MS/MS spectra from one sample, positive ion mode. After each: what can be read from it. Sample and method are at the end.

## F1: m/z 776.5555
392.2950:999[C27H38NO+] 385.2574:315 758.5608:184 733.5397:68
Result: Composition C45H79NO7P+; not identified further. Class: Glycerophospholipids. A better scan would help confirm this. (p = 0.97). Elutes at 57.0 min.

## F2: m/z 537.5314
282.2789:999[C18H36NO+] 299.3051:500[C18H39N2O+] 281.2950:288[C18H37N2+] 310.3102:38 254.2475:37
Result: [M+H]+ of C34H68N2O2; a weak lead is N-[2-(hexadecanoylamino)ethyl]hexadecanamide, CCCCCCCCCCCCCCCC(=O)NCCNC(=O)CCCCCCCCCCCCCCC or something close to it. Class: Fatty Acyls. (p = 0.57). Elutes at 57.1 min.
Possible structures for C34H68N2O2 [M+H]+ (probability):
N-[2-(hexadecanoylamino)ethyl]hexadecanamide, CCCCCCCCCCCCCCCC(=O)NCCNC(=O)CCCCCCCCCCCCCCC 57%
CCCCCCCCCCCCCCCCCC(=O)NCCNC(=O)CCCCCCCCCCCCC (in silico) 4%
something else 39%

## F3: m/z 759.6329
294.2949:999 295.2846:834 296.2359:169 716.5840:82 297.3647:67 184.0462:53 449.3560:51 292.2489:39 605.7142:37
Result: Composition C43H88N2O6P+; not identified further. A better scan would help confirm this. Elutes at 57.1 min.

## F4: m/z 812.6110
753.5399:999[C41H79NaO8P+ (C3H9N lost)] 184.0267:759 628.6700:102[C42H87NNa+] 752.7233:102 629.6785:94 632.6930:89 607.4591:71 605.5610:54 738.9905:53 794.6803:50 769.5540:47 342.7598:37
Result: Best ion formula, uncertain: C44H88NNaO8P+. Class: Glycerophospholipids. (p = 0.70). Elutes at 57.4 min.

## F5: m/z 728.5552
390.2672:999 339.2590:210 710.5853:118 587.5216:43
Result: Likely the lipid PE 36:1 (C41H80NO8P, [M+H-H2O]+). A better scan would help confirm this. (p = 0.75). Elutes at 57.5 min.

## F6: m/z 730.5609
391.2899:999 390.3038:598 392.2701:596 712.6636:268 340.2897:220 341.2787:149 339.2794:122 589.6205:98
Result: Best ion formula, uncertain: C41H79NO7P+. What was isolated is the M+2 isotope of that ion. (p = 0.52). Elutes at 57.7 min.

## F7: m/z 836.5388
146.9814:999 653.5463:716[C43H73O4+] 184.0728:528[C5H15NO4P+] 631.5645:344[C41H75O4+] 651.5328:158 777.5386:143[C45H78O8P+ (CHNO2 lost)] 467.2527:48 695.4342:47 95.0852:46[C7H11+] 341.3043:39 121.1006:31
Result: Best ion formula, uncertain: C46H79NO10P+. (p = 0.56). Elutes at 57.7 min.

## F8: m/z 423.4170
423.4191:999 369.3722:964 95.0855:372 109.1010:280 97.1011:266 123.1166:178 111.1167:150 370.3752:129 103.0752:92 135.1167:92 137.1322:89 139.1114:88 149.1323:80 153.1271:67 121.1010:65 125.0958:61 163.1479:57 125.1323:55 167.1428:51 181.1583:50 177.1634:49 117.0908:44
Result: Ranked ion formulas (unconfirmed): C28H55O2+ (score 0.59, explains 95%). Under C28H55O2+: assigned ions: 369.3722 C24H49O2+, 181.1583 C12H21O+, 177.1634 C13H21+, 167.1428 C11H19O+, 163.1479 C12H19+, 153.1271 C10H17O+, 149.1323 C11H17+, 139.1114 C9H15O+, 137.1322 C10H17+, 135.1167 C10H15+, 125.1323 C9H17+, 125.0958 C8H13O+, 123.1166 C9H15+, 121.1010 C9H13+, 117.0908 C6H13O2+, 111.1167 C8H15+, 109.1010 C8H13+, 103.0752 C5H11O2+, 97.1011 C7H13+, 95.0855 C7H11+. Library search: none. Elutes at 57.8 min.

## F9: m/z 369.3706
369.3723:999[C24H49O2+ (precursor)] 103.0752:705[C5H11O2+] 97.1010:382[C7H13+] 135.1165:332[C10H15+] 117.0908:322[C6H13O2+] 95.0854:312[C7H11+] 121.1010:282[C9H13+] 149.1322:271[C11H17+] 139.1114:260[C9H15O+] 125.0958:247[C8H13O+] 109.1010:215[C8H13+] 163.1477:206[C12H19+] 153.1270:203[C10H17O+] 101.0595:181[C5H9O2+] 187.1687:173[C11H23O2+] 243.2310:171[C15H31O2+] 201.1842:167[C12H25O2+] 215.2001:165[C13H27O2+] 97.0647:163[C6H9O+] 111.0803:154[C7H11O+] 107.0852:145[C8H11+] 177.1634:144[C13H21+]
Result: Best ion formula, uncertain: C24H49O2+. Class: Fatty Acyls. (p = 0.89). Elutes at 57.8 min.

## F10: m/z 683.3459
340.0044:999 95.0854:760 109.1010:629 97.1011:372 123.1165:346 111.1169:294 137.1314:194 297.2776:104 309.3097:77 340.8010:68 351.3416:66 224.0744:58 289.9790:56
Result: Small ions: 123.1165 C9H15+, 111.1169 C8H15+, 109.1010 C8H13+, 97.1011 C7H13+, 95.0854 C7H11+. No formula scored well. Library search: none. Elutes at 57.8 min.

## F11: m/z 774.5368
731.4973:999[C41H73NaO7P+ (C2H5N lost)] 164.0079:507[C2H8NNaO4P+] 633.5201:475[C41H70NaO3+] 774.5387:260[C43H78NNaO7P+ (precursor)] 120.9658:196 463.2211:180[C23H37NaO6P+] 611.5384:96 307.2989:91[C21H39O+] 184.0729:78 145.9973:74[C2H6NNaO3P+] 414.2737:62[C20H42NNaO4P+] 651.5306:52
Result: Best ion formula, uncertain: C43H78NNaO7P+. A better scan would help confirm this. (p = 0.71). Elutes at 57.8 min.

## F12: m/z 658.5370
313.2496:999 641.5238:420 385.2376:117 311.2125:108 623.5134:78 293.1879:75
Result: Best ion formula, uncertain: C41H72NO5+. A better scan would help confirm this. Elutes at 57.9 min.

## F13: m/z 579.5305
579.5334:999[C37H71O4+ (precursor)] 95.0854:499[C7H11+] 109.1010:368[C8H13+] 123.1165:213[C9H15+] 97.1010:209[C7H13+] 239.2364:145[C16H31O+] 137.1320:113[C10H17+] 111.1166:99[C8H15+] 267.2675:79[C18H35O+] 151.1477:40[C11H19+] 221.2256:28[C16H29+] 125.1323:27[C9H17+] 165.1632:25[C12H21+] 249.2574:24[C18H33+]
Result: Best ion formula, uncertain: C37H71O4+. Elutes at 58.0 min.

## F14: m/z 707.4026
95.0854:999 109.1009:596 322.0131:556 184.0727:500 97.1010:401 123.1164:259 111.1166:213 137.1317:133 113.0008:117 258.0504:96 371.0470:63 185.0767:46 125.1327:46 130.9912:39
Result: Small ions: 137.1317 C10H17+, 123.1164 C9H15+, 111.1166 C8H15+, 109.1009 C8H13+, 97.1010 C7H13+, 95.0854 C7H11+. No formula scored well. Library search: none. Elutes at 58.0 min.

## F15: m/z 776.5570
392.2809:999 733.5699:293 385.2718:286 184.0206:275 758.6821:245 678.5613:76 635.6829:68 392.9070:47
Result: Best ion formula, uncertain: C45H79NO7P+. A better scan would help confirm this. Elutes at 58.1 min.

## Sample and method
Organism: Mus musculus
Mass spectrometer: LTQ Orbitrap Velos
Study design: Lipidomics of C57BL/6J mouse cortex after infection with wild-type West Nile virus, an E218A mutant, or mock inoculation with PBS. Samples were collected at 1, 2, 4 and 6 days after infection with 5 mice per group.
Treatment: West Nile virus E218A mutant
Strain: C57BL/6J
Method: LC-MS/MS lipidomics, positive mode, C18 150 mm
Material: brain cortex
Time: 4 days
Extract: MPLEx chloroform/methanol, lipid phase
Study: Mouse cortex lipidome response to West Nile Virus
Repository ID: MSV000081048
